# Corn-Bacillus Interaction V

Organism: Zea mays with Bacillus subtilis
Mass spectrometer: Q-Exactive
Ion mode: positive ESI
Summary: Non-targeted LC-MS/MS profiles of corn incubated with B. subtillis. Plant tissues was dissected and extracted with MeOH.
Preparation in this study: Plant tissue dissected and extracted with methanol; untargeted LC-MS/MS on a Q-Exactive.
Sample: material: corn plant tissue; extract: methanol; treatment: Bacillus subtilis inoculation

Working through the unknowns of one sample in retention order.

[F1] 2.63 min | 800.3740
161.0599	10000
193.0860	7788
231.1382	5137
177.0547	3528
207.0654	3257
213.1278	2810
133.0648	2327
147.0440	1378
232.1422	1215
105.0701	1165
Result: By mass alone: 105.0701 C8H9+.

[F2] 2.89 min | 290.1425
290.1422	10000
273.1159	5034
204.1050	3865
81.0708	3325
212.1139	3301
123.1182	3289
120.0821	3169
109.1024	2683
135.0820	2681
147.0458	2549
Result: Best ion formula, uncertain: C13H24NO4S+.

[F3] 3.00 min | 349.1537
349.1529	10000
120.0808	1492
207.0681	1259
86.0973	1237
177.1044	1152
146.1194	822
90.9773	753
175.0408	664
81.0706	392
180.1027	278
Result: [M+Na]+ of C19H22N2O3; a weak lead is COC(=O)C(Cc1ccccc1)NC(=O)C(N)Cc1ccccc1 or something close to it. This ion alone may not settle the call. Estimated probability 0.57.
Peaks: 81.0706 C6H9+ | 86.0973 C5H12N+ | 120.0808 C8H10N+ | 180.1027 C10H14NO2+ loss of C9H8NNaO | 207.0681 C14H9NO+• | 349.1529 precursor
